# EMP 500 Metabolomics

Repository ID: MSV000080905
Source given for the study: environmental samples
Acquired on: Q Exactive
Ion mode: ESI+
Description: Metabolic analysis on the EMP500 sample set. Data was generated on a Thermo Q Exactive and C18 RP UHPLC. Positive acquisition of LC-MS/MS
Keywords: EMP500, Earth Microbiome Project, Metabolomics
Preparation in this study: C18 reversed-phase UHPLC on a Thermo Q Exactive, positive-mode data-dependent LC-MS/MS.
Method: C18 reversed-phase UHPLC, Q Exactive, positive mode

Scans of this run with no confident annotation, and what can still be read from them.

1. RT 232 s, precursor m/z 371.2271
89.0597  1.000 C4H9O2+, 133.0858  0.529 C6H13O3+, 73.0286  0.172 C3H5O2+,
81.0699  0.127 C6H9+, 93.0699  0.122 C7H9+, 69.0702  0.121 C5H9+,
95.0854  0.099 C7H11+, 67.0545  0.092 C5H7+, 79.0545  0.089 C6H7+,
119.0853  0.089 C9H11+, 177.1129  0.085 C8H17O4+, 121.0651  0.083 C8H9O+,
87.0440  0.082 C4H7O2+, 135.1173  0.068 C10H15+, 91.0547  0.068 C7H7+,
109.1016  0.066 C8H13+, 105.0703  0.066 C8H9+, 107.0858  0.059 C8H11+,
327.2020  0.058 C14H31O8+ loss of C2H4O, 268.2645  0.057, 107.0497  0.056 C7H7O+,
161.1330  0.049 C12H17+, 55.0550  0.044 C4H7+, 121.1015  0.042 C9H13+,
95.0492  0.040 C6H7O+, 97.0652  0.039, 149.0598  0.037,
123.0806  0.025, 83.0860  0.024, 117.0703  0.024,
153.1279  0.023, 83.0495  0.023, 131.0706  0.022,
147.0808  0.021, 133.0651  0.020, 355.1986  0.020
Assignment: Best ion formula, uncertain: C16H35O9+. Confidence 0.57.

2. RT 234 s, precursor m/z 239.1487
89.0597  1.000 C4H9O2+ (piece *CCOCCO), 133.0859  0.394 C6H13O3+ (piece *CCOCCOCCO), 73.0287  0.136 C3H5O2+,
195.1225  0.108 C8H19O5+ loss of C2H4O, 119.0855  0.098 C9H11+, 91.0542  0.097 C7H7+,
239.1488  0.088 precursor, 87.0441  0.057 C4H7O2+, 147.0805  0.057,
105.0698  0.040 C8H9+, 81.0335  0.038, 81.0699  0.035,
151.0967  0.034, 177.1122  0.031, 93.0702  0.029,
129.0696  0.029, 95.0489  0.029, 67.0546  0.028,
107.0700  0.028, 79.0545  0.026, 95.0856  0.024,
169.1008  0.015, 109.1012  0.015, 69.0700  0.013,
117.0695  0.013, 137.0960  0.013, 133.0648  0.012,
71.0494  0.011, 90.0631  0.011, 145.1004  0.011
Assignment: Likely pentaethylene glycol, OCCOCCOCCOCCOCCO (C10H22O6, [M+H]+). Confidence 0.85.
Possible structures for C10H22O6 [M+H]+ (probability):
- pentaethylene glycol, OCCOCCOCCOCCOCCO, p=0.85
- not listed, p=0.15

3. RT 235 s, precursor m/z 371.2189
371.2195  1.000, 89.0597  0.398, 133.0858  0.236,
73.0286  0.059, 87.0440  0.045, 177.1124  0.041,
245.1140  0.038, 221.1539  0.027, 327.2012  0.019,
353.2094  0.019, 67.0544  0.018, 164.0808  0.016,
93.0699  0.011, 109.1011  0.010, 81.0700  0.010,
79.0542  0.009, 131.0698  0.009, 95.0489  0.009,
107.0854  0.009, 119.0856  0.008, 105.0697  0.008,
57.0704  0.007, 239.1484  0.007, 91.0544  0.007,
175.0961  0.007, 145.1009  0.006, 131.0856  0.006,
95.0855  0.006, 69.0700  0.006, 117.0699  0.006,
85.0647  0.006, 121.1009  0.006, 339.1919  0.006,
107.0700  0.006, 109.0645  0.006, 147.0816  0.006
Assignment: Candidate ion formulas, none certain: C16H36O7P+ (93% of fragment height); C18H31N2O6+ (89% of fragment height). Top candidate: [M+H]+ of C16H35O7P. Under C16H36O7P+: fragments: 353.2094 C16H34O6P+, 245.1140 C8H22O6P+, 221.1539 C14H21O2+, 177.1124 C8H17O4+, 133.0858 C6H13O3+, 89.0597 C4H9O2+, 87.0440 C4H7O2+, 73.0286 C3H5O2+, 67.0544 C5H7+.

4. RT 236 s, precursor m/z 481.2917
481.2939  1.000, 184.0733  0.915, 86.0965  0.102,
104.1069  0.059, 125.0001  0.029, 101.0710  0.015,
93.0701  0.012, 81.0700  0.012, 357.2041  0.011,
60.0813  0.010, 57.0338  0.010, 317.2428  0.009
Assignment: Small ions: 104.1069 C5H14NO+, 86.0965 C5H12N+.

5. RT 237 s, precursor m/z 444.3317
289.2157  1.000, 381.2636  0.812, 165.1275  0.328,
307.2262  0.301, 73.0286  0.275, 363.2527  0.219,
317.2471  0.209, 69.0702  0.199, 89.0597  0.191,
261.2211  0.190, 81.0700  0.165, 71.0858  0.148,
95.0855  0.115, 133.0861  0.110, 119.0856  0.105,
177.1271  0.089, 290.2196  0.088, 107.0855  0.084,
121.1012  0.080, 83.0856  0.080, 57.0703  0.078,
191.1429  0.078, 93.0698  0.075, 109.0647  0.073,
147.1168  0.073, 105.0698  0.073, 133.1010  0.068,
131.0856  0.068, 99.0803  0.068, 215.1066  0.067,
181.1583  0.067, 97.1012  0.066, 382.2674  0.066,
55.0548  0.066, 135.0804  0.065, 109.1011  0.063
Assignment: Small ions: 165.1275 C11H17O+, 147.1168 C11H15+, 135.0804 C9H11O+, 133.1010 C10H13+, 133.0861 C6H13O3+, 131.0856 C10H11+, 121.1012 C9H13+, 119.0856 C9H11+, 109.1011 C8H13+, 109.0647 C7H9O+, 107.0855 C8H11+, 105.0698 C8H9+, 99.0803 C6H11O+, 97.1012 C7H13+, 95.0855 C7H11+, 93.0698 C7H9+, 89.0597 C4H9O2+, 83.0856 C6H11+, 81.0700 C6H9+, 73.0286 C3H5O2+, 71.0858 C5H11+, 69.0702 C5H9+, 57.0703 C4H9+, 55.0548 C4H7+. Commonly read as 89.0597 (polyethylene glycol unit), though other structures fit.

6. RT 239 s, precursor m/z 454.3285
104.1069  1.000 C5H14NO+, 454.3293  0.139 precursor, 184.0733  0.131 C5H15NO4P+,
86.0965  0.101 C5H12N+, 124.9998  0.060 C2H6O4P+, 60.0812  0.038,
105.1102  0.021, 75.0443  0.013, 71.0858  0.010
Assignment: Likely the lipid LPC O-14:0 (C22H48NO6P, [M+H]+). Confidence 0.81.

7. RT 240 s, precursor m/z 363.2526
96.0444  1.000, 95.0856  0.208 C7H11+, 81.0700  0.182 C6H9+,
105.0698  0.171 C8H9+, 69.0702  0.147 C5H9+, 93.0698  0.139 C7H9+,
131.0856  0.139 C10H11+, 79.0544  0.137 C6H7+, 157.1014  0.137 C12H13+,
91.0541  0.131 C7H7+, 117.0696  0.126 C9H9+, 183.1165  0.123 C14H15+,
67.0545  0.120 C5H7+, 129.0697  0.119 C10H9+, 133.1014  0.116 C10H13+,
119.0853  0.115 C9H11+, 57.0703  0.113 C4H9+, 143.0855  0.107 C11H11+,
97.0650  0.104 C6H9O+, 123.0804  0.100 C8H11O+, 145.1011  0.096 C11H13+,
107.0856  0.096 C8H11+, 121.1014  0.094 C9H13+, 71.0495  0.092 C4H7O+,
185.1323  0.090 C14H17+, 135.0804  0.089 C9H11O+, 109.0647  0.087 C7H9O+,
151.0753  0.082 C9H11O2+, 281.1902  0.082 C20H25O+ loss of C2H10O3, 109.1014  0.081 C8H13+,
313.2148  0.081 C21H29O2+ loss of CH6O2, 171.1166  0.080 C13H15+, 161.0961  0.078 C11H13O+,
149.0230  0.074 C8H5O3+, 149.0960  0.073 C10H13O+, 201.1271  0.072 C14H17O+
Assignment: Composition C22H35O4+; not identified further. Confidence 1.00.

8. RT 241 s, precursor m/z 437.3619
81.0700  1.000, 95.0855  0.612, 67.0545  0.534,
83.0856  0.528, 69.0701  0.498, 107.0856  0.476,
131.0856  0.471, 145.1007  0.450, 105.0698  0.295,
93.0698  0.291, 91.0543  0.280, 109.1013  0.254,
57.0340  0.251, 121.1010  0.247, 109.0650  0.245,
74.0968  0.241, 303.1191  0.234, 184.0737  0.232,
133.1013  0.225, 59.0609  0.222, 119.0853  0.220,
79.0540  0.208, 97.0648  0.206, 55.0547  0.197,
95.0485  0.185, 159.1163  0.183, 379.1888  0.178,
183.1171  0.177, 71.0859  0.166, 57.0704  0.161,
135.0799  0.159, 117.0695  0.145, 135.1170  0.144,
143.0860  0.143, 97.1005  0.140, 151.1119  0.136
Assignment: Small ions: 159.1163 C12H15+, 151.1119 C10H15O+, 145.1007 C11H13+, 143.0860 C11H11+, 135.1170 C10H15+, 133.1013 C10H13+, 131.0856 C10H11+, 121.1010 C9H13+, 119.0853 C9H11+, 117.0695 C9H9+, 109.1013 C8H13+, 109.0650 C7H9O+, 107.0856 C8H11+, 105.0698 C8H9+, 97.1005 C7H13+, 97.0648 C6H9O+, 95.0855 C7H11+, 93.0698 C7H9+, 91.0543 C7H7+, 83.0856 C6H11+, 81.0700 C6H9+, 79.0540 C6H7+, 74.0968 C4H12N+, 71.0859 C5H11+, 69.0701 C5H9+, 67.0545 C5H7+, 59.0609 C2H7N2+, 57.0704 C4H9+, 57.0340 C3H5O+, 55.0547 C4H7+. Commonly read as 91.0543 (benzyl or tropylium), though other structures fit.

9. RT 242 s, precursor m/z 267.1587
123.0440  1.000 C7H7O2+, 253.1433  0.665 C14H21O4+ loss of CH2, 161.1325  0.343 C12H17+,
189.1273  0.298 C13H17O+ loss of C2H6O3, 235.1329  0.252 C14H19O3+ loss of CH4O, 73.0287  0.172 C3H5O2+,
107.0855  0.156 C8H11+, 179.1430  0.156 C12H19O+ loss of C3H4O3, 89.0598  0.150,
171.1167  0.139 C13H15+ loss of C2H8O4, 147.0804  0.131 C10H11O+, 119.0856  0.119 C9H11+,
207.1379  0.117 C13H19O2+ loss of C2H4O2, 71.0494  0.113 C4H7O+, 93.0699  0.109 C7H9+,
109.1011  0.094 C8H13+, 133.1011  0.093 C10H13+, 81.0700  0.093 C6H9+,
95.0855  0.090 C7H11+, 249.1849  0.089, 121.1010  0.083 C9H13+,
217.1225  0.082 C14H17O2+ loss of CH6O2, 79.0544  0.076 C6H7+, 137.0595  0.076 C8H9O2+,
67.0546  0.074 C5H7+, 199.1120  0.073 C14H15O+ loss of CH8O3, 105.0699  0.073 C8H9+,
97.0284  0.062 C5H5O2+, 123.0801  0.060 C8H11O+, 133.0860  0.058,
121.0648  0.058 C8H9O+, 135.0806  0.052 C9H11O+, 111.0439  0.051 C6H7O2+,
91.0542  0.050 C7H7+, 161.0964  0.050 C11H13O+, 83.0856  0.048 C6H11+
Assignment: Likely formula C15H22O4 ([M+H]+, ion C15H23O4+). Confidence 0.87.

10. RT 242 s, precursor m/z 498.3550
104.1070  1.000 C5H14NO+, 184.0733  0.313 C5H15NO4P+, 498.3554  0.156 precursor,
86.0965  0.109 C5H12N+, 124.9999  0.059 C2H6O4P+, 185.0766  0.044,
60.0812  0.033, 105.1100  0.027
Assignment: Likely formula C24H52NO7P ([M+H]+, ion C24H53NO7P+). Confidence 0.98.
Possible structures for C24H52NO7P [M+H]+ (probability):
- 1-O-(1-hydroxyhexadecyl)-glycero-3-phosphocholine, CCCCCCCCCCCCCCCC(O)OCC(O)COP(=O)([O-])OCC[N+](C)(C)C, p=0.30
- CCCCCCCCCCCCCCC(O)COCC(O)COP(=O)([O-])OCC[N+](C)(C)C (in silico), p=0.03
- not listed, p=0.67

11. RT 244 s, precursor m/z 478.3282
104.1069  1.000 C5H14NO+, 184.0734  0.153 C5H15NO4P+, 478.3304  0.131 precursor,
86.0964  0.097 C5H12N+, 124.9999  0.068 C2H6O4P+, 60.0812  0.041 C3H10N+,
81.0700  0.028, 105.1104  0.024, 95.0857  0.023,
69.0701  0.015, 140.0685  0.015
Assignment: Likely the lipid LPC O-16:2 (C24H48NO6P, [M+H]+). Confidence 0.80.

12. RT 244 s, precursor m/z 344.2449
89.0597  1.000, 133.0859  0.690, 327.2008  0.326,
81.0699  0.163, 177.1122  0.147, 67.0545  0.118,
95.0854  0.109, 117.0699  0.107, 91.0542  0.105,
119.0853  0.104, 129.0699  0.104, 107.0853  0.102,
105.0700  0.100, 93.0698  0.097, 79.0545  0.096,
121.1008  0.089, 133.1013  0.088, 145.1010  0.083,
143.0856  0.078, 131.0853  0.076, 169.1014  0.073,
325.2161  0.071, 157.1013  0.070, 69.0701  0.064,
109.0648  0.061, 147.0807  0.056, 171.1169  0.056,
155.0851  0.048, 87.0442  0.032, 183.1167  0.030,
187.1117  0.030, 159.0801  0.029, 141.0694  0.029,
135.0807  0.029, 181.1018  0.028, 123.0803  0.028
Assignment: Small ions: 143.0856 C11H11+, 133.1013 C10H13+, 133.0859 C6H13O3+, 131.0853 C10H11+, 129.0699 C10H9+, 121.1008 C9H13+, 119.0853 C9H11+, 117.0699 C9H9+, 109.0648 C7H9O+, 107.0853 C8H11+, 105.0700 C8H9+, 95.0854 C7H11+, 93.0698 C7H9+, 91.0542 C7H7+, 89.0597 C4H9O2+, 81.0699 C6H9+, 79.0545 C6H7+, 69.0701 C5H9+, 67.0545 C5H7+. Commonly read as 133.0859 (polyethylene glycol unit), 89.0597 (polyethylene glycol unit), though other structures fit.

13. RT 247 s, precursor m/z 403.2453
403.2469  1.000 precursor, 69.0701  0.140 C5H9+, 101.0959  0.097 C6H13O+,
70.0736  0.055, 95.0852  0.042 C7H11+, 102.0995  0.041,
119.0856  0.026 C9H11+, 265.1592  0.025 C19H21O+, 93.0700  0.022 C7H9+,
356.2679  0.020, 109.1012  0.018 C8H13+, 79.0544  0.018 C6H7+,
107.0853  0.017 C8H11+, 184.0739  0.017 C9H12O4+•, 121.1010  0.017 C9H13+,
80.9478  0.016, 67.0548  0.016 C5H7+, 169.1026  0.015,
81.0701  0.015 C6H9+, 95.0494  0.013 C6H7O+, 135.0807  0.013 C9H11O+,
81.0335  0.013 C5H5O+, 131.0857  0.013 C10H11+, 99.0805  0.012 C6H11O+,
253.1581  0.012, 104.1065  0.011, 145.1011  0.011 C11H13+,
57.0705  0.009 C4H9+
Assignment: Likely formula C22H36O5 ([M+Na]+, ion C22H36NaO5+). Class: Prenol lipids. Confidence 0.83.
Possible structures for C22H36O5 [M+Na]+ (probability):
- CC(=O)OC1C(O)C(C)=C(CCC(C)CC(=O)O)C2(C)CCCC(C)(C)C12, p=0.35
- not listed, p=0.65

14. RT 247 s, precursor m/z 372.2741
89.0597  1.000, 133.0858  0.550, 73.0286  0.378 C3H5O2+,
85.0284  0.274 C4H5O2+, 101.0961  0.264 C6H13O+, 69.0702  0.242 C5H9+,
163.1117  0.179 C11H15O+, 305.2104  0.164 C19H29O3+ loss of CH9NO2, 327.1999  0.145,
177.1127  0.141, 81.0701  0.108 C6H9+, 93.0698  0.079 C7H9+,
95.0855  0.072 C7H11+, 277.1797  0.068 C17H25O3+ loss of C3H13NO2, 109.1011  0.067 C8H13+,
67.0545  0.066 C5H7+, 121.1012  0.063 C9H13+, 97.0648  0.060 C6H9O+,
324.2894  0.057, 90.0630  0.056, 219.2116  0.052 C16H27+,
79.0543  0.050 C6H7+, 121.0646  0.049 C8H9O+, 119.0853  0.047 C9H11+,
105.0698  0.046 C8H9+, 134.0894  0.030, 323.2214  0.028,
91.0544  0.028, 354.2993  0.027, 107.0856  0.025,
109.0650  0.025, 87.0439  0.022, 95.0492  0.022,
169.1013  0.021, 355.1966  0.020, 55.0548  0.020
Assignment: Best ion formula, uncertain: C20H38NO5+. Confidence 0.51.

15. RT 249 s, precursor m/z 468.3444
104.1069  1.000 C5H14NO+, 468.3445  0.167 precursor, 184.0732  0.129 C5H15NO4P+,
86.0964  0.086 C5H12N+, 124.9997  0.058 C2H6O4P+, 60.0812  0.033,
105.1103  0.021, 343.1859  0.013, 71.0858  0.011,
57.0704  0.010, 75.0443  0.010
Assignment: Likely the lipid LPC O-15:0 (C23H50NO6P, [M+H]+). Confidence 0.84.

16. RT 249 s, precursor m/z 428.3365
74.0967  1.000, 69.0702  0.373 C5H9+, 81.0701  0.347 C6H9+,
93.0697  0.217 C7H9+, 95.0854  0.210 C7H11+, 133.1009  0.202 C10H13+,
109.1011  0.181 C8H13+, 161.0958  0.181 C11H13O+, 71.0859  0.168 C5H11+,
119.0854  0.164 C9H11+, 157.1013  0.146 C12H13+, 301.2154  0.146,
184.0739  0.144 C9H12O4+•, 393.2804  0.144, 57.0703  0.140 C4H9+,
97.1010  0.084 C7H13+, 159.1170  0.084 C12H15+, 173.0957  0.083 C12H13O+,
89.0597  0.080, 183.1165  0.079 C14H15+, 143.0856  0.076 C11H11+,
91.0543  0.074 C7H7+, 135.0806  0.074 C9H11O+, 135.1166  0.073 C10H15+,
73.0285  0.073 C3H5O2+, 107.0855  0.072 C8H11+, 79.0544  0.068 C6H7+,
201.1270  0.066 C14H17O+, 55.0548  0.066 C4H7+, 261.1489  0.065,
213.1265  0.064 C15H17O+, 121.0644  0.061 C8H9O+, 131.0851  0.060 C10H11+,
117.0694  0.060 C9H9+, 57.0340  0.057 C3H5O+, 197.1320  0.057 C15H17+
Assignment: Best ion formula, uncertain: C24H46NO5+. A better scan would help confirm this. Confidence 0.75.
